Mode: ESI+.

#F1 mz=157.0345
73.950 3
75.000 5
78.915 3
79.021 100 C2H7OS+ (C2H6OS lost)
80.022 13
81.016 5
81.050 2
97.992 4
106.996 3
107.990 5
108.994 6
116.004 12
117.004 6
117.999 8
118.947 2
119.925 4
119.999 4
121.940 3
125.013 4
137.931 3
143.937 3
Assignment: Tentative composition C4H13O2S2+. This spectrum alone may not be enough to confirm it. Estimated probability 0.83. Eluted at 4.1 min.

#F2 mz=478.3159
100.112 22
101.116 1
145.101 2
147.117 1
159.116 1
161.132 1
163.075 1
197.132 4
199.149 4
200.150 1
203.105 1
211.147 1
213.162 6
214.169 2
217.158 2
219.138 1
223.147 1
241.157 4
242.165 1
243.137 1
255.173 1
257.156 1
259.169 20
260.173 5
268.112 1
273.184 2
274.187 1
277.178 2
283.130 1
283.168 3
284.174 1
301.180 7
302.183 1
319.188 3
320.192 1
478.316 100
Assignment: By mass alone: 145.101 C11H13+, 100.112 C6H14N+. Formula: undetermined. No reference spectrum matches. Eluted at 4.0 min.

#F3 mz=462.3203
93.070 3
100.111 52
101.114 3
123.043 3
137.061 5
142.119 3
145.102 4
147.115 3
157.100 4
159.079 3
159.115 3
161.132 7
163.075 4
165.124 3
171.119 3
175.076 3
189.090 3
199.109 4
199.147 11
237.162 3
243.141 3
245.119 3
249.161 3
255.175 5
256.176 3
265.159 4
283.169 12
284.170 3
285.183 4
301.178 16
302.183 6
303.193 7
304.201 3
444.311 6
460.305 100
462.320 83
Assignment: Ion formula C27H44NO5+; adduct and structure open. This scan alone may not settle the call. Eluted at 3.7 min.

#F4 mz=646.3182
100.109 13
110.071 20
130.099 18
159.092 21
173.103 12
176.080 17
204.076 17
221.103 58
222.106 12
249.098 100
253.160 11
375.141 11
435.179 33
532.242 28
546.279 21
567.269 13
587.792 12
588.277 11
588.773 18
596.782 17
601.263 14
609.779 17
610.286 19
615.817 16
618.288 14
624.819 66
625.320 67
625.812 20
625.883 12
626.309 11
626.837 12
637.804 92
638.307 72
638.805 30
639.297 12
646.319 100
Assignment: Mass differences fit HF to 626.309, C2H4 to 618.288. Formula: undetermined. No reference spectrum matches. Eluted at 3.9 min.

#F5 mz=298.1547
91.053 6 C7H7+
93.067 6
104.048 5
106.065 4
107.039 3
118.041 7
120.079 6
135.092 45 C8H11N2+
136.091 4
147.054 15 C8H7N2O+
150.087 6
151.100 4
160.087 12 C9H10N3+
161.071 97 C9H9N2O+
162.075 14
163.077 3
178.098 57 C11H14O2+•
179.098 7
189.102 4
220.144 100
221.145 18
222.116 4
240.112 11 C14H14N3O+ (C3H6O lost)
241.118 5
252.110 4
254.128 3
255.136 4
266.131 8
267.139 4
268.109 35 C15H14N3O2+ (C2H6 lost)
269.109 15
270.116 4
282.127 7
283.130 36 C16H17N3O2+•
284.141 9
298.154 67 precursor
Assignment: Likely formula C17H19N3O2 ([M+H]+, ion C17H20N3O2+). Estimated probability 0.80. Eluted at 3.5 min.
Structure candidates for C17H19N3O2 [M+H]+, most likely first: COc1ccc2nc(Cc3ncc(C)c(OC)c3C)[nH]c2c1, p=44% | C=C1C(C)=C(OC)C(C)=CN1c1nc2ccc(OC)cc2[nH]1, p=12% | other, p=44%

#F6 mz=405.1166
107.048 2
114.037 3
122.060 4 C7H8NO+
134.059 1
160.042 8 C9H5FN2+•
162.053 1
174.056 1
189.067 2
201.066 1
217.061 5 C11H9N2O3+
234.023 1
247.047 1
257.056 1
275.064 5 C11H10F3N2O3+
276.073 2
292.070 1
304.068 4
311.104 1
313.088 1
314.091 2 C16H13FN3O3+ (C3H3F2N lost)
316.069 1
324.095 2
330.050 1
333.095 2
339.067 1
342.080 1
344.100 26 C18H13F3N3O+ (CH3NO2 lost)
345.102 4
348.059 2 C16H9F3N3O3+ (C3H7N lost)
349.085 6
359.110 2
377.085 2
387.106 51 C19H14F3N4O2+ (H2O lost)
388.108 9
389.112 1
405.117 100 precursor
Assignment: C19H15F3N4O3, seen as [M+H]+; assigned to Tosufloxacin, NC1CCN(c2nc3c(cc2F)c(=O)c(C(=O)O)cn3-c2ccc(F)cc2F)C1. This scan alone may not settle the call. Estimated probability 0.93. Eluted at 3.7 min.
Structure candidates for C19H15F3N4O3 [M+H]+, most likely first: Tosufloxacin, NC1CCN(c2nc3c(cc2F)c(=O)c(C(=O)O)cn3-c2ccc(F)cc2F)C1, p=93% | other, p=7%

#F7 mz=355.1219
120.080 2
121.089 7
134.047 5
136.075 5 C8H10NO+
147.054 3
149.071 56 C8H9N2O+
150.075 4
161.074 3
162.079 13 C9H10N2O+•
163.084 1
239.102 2
252.114 8
253.119 4
254.127 13 C15H16N3O+
255.133 2
265.109 1
266.094 2
266.129 5 C16H16N3O+ (C2H3NOS lost)
267.100 3
267.134 4
268.143 4
278.128 7 C17H16N3O+ (CH3NOS lost)
279.137 2
280.109 11 C16H14N3O2+ (C2H5NS lost)
280.140 2
281.115 11 C16H15N3O2+•
281.788 1
282.123 100 C16H16N3O2+ (C2H3NS lost)
283.127 17
284.128 2
296.137 21 C17H18N3O2+ (CHNS lost)
297.147 38 C17H19N3O2+•
298.149 6
299.126 4
328.109 4 C17H18N3O2S+ (HCN lost)
355.121 14 precursor
Assignment: Tentative composition C18H19N4O2S+. Estimated probability 0.54. Eluted at 3.8 min.

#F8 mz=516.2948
116.070 20 C5H10NO2+
150.067 3
151.075 11 C9H11O2+ from *Cc1ccc(OC)c(OC)c1
158.074 3
159.080 2
160.131 2
160.963 1
165.090 8 C10H13O2+
174.069 3
177.094 2
189.091 15 C12H13O2+
190.093 4
191.107 2
202.144 100 C10H20NO3+
203.146 7
204.099 3
204.146 2
205.111 3
206.118 2
219.127 3
281.122 2
296.137 2
297.140 2
300.136 2
302.111 1
327.160 9 C20H23O4+
328.161 2
329.175 3
351.202 4
352.203 1
370.201 15 C22H28NO4+
371.205 2
412.211 4
430.219 3
449.073 1
516.296 27 precursor
Assignment: [M]+ of C29H42NO7, probably COc1ccc(CC2c3cc(OC)c(OC)cc3CC[N+]2(C)CCC(=O)OCCCCCO)cc1OC. Estimated probability 0.75. Eluted at 3.8 min.
Structure candidates for C29H42NO7 [M]+, most likely first: COc1ccc(CC2c3cc(OC)c(OC)cc3CC[N+]2(C)CCC(=O)OCCCCCO)cc1OC, p=75% | other, p=25%

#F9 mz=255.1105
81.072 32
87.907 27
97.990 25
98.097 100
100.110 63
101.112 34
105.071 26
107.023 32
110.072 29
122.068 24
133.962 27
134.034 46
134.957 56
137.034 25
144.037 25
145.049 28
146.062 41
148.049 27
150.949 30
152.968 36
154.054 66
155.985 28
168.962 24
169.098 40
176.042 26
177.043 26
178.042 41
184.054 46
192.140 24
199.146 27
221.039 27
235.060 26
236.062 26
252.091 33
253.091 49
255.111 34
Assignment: Ion formula C13H16N2NaO2+; adduct and structure open. Another ion of the same compound would help confirm this. Some main peaks are unassigned, so the spectrum may be mixed. Eluted at 3.6 min.

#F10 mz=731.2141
88.076 10 C4H10NO+
114.037 23 C5H8NS+
116.070 13 C5H10NO2+
116.107 18 C6H14NO+
122.057 34
158.119 29
160.043 99 C6H10NO2S+
161.046 11
162.051 18 C4H8N3O4+
163.056 11
179.080 12 C9H11N2O2+
189.066 17 C10H9N2O2+
207.077 23 C10H11N2O3+
217.063 30
234.088 11
255.035 13
275.063 18
276.073 10
303.078 11
311.107 16
321.089 14
338.111 12
339.095 10
349.085 100
350.081 17
366.113 26
423.133 12
430.171 11
545.157 10
557.411 12
565.133 11
575.427 33
576.426 18
613.702 13
642.265 12 C30H38N6O10+•
731.208 13 precursor
Assignment: Likely formula C32H38N6O10S2 ([M+H]+, ion C32H39N6O10S2+). Estimated probability 0.82. Eluted at 3.9 min.
Structure candidates, most likely first: CC1(C)SC(C(NC(=O)C(N)c2ccc(O)cc2)C(=O)NC(C(=O)NC2C(=O)N3C2SC(C)(C)C3C(=O)O)c2ccc(O)cc2)NC1C(=O)O as [M+H]+, p=45% | Amoxicillin, CC1(C)SC2C(NC(=O)C(N)c3ccc(O)cc3)C(=O)N2C1C(=O)O as [2M+H]+, p=11% | CC1(C)SC(C(NC(=O)C(N)c2ccc(O)cc2)C(=O)N(C(C(N)=O)c2ccc(O)cc2)C2C(=O)N3C2SC(C)(C)C3C(=O)O)NC1C(=O)O as [M+H]+, p=6% | other, p=38%

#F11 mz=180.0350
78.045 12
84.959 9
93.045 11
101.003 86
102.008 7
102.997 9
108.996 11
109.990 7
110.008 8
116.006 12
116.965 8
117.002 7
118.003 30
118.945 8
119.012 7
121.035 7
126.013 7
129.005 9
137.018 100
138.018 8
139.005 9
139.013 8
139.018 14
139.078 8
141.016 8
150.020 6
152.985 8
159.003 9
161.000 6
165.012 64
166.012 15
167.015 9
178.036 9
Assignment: By mass alone: 93.045 C5H5N2+. Formula: undetermined. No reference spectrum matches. Eluted at 3.8 min.

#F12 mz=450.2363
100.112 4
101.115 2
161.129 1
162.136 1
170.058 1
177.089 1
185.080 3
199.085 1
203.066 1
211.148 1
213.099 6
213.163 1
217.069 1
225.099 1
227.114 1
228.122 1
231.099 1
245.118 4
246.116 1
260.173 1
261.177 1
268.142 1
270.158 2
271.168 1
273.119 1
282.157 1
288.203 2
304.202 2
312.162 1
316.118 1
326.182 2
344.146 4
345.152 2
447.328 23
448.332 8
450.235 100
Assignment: Tentative composition C24H33N3NaO4+. Another ion of the same compound would help confirm this. Eluted at 4.0 min.

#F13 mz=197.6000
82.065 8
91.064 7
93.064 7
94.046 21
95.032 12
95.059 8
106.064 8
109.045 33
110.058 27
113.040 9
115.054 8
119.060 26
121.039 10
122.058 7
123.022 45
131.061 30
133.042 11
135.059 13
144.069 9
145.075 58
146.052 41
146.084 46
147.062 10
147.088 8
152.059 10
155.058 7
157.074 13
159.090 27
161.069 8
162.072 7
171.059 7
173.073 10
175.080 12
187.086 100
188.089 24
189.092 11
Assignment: Formula: undetermined. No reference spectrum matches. Eluted at 3.6 min.

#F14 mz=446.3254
100.111 24 C6H14N+
101.111 4
106.928 2
136.975 8
147.116 2 C11H15+
149.130 2
154.983 2
157.103 4
161.133 8
162.141 2
198.133 2
199.147 3 C15H19+
201.162 3
205.123 2
211.154 2
213.162 3 C16H21+
217.160 4
226.143 2 C12H20NO3+
227.183 3
229.159 3 C16H21O+
231.130 2
247.932 2
269.187 5
270.193 2
287.201 12 C19H27O2+
287.955 2
288.205 3
334.293 2
444.318 2
446.326 100 precursor
Assignment: Tentative composition C27H44NO4+. Estimated probability 0.72. Eluted at 3.8 min.

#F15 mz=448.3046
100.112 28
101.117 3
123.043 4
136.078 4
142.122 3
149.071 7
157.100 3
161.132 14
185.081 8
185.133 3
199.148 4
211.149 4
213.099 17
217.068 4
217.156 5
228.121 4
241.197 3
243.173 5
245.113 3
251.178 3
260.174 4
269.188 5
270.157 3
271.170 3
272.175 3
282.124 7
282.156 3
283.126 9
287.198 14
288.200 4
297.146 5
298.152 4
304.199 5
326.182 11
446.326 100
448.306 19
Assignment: By mass alone: 161.132 C12H17+, 100.112 C6H14N+. Formula: undetermined. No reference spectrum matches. Eluted at 4.0 min.

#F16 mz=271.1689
78.982 8
79.057 11
95.084 16
105.069 33 C8H9+
106.071 8
107.087 8
115.051 9
121.064 12 C8H9O+
133.065 100 C9H9O+
133.107 8
141.070 13 C11H9+
144.055 13
145.064 40 C10H9O+
146.064 10
147.081 8
150.949 8
155.085 11 C12H11+
157.065 77 C11H9O+
159.080 68 C11H11O+
165.065 8
171.083 17
178.088 9
181.065 9
182.074 8
183.078 23
185.097 34
190.936 11
191.180 8
197.098 43
198.102 27
199.109 16
209.095 15 C15H13O+ (C3H10O lost)
213.126 9 C15H17O+ (C3H6O lost)
227.140 35
253.158 19 C18H21O+ (H2O lost)
254.157 9
Assignment: Tentatively Estrone, CC12CCC3c4ccc(O)cc4CCC3C1CCC2=O or a related isomer (C18H22O2, [M+H]+). Class: Steroids and steroid derivatives. Estimated probability 0.56. Eluted at 4.0 min.
Structure candidates for C18H22O2 [M+H]+, most likely first: Estrone, CC12CCC3c4ccc(O)cc4CCC3C1CCC2=O, p=26% | CC12CCC3c4ccc(O)cc4CCC3C1CC1OC12, p=5% | CC12CCC3c4ccc(O)cc4CCC3C1CC(=O)C2, p=4% | CC12CCC3c4ccc(O)cc4C=CC3C1CCC2O, p=4% | other, p=61%

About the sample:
MS platform: maXis
This injection: run type: standard; material: 137 standards mixture; dose: 5uM; method: maXis, positive mode
Title: 137 Standards maXis No Background Positive
Tags: 137 Standards, Calibration Curve
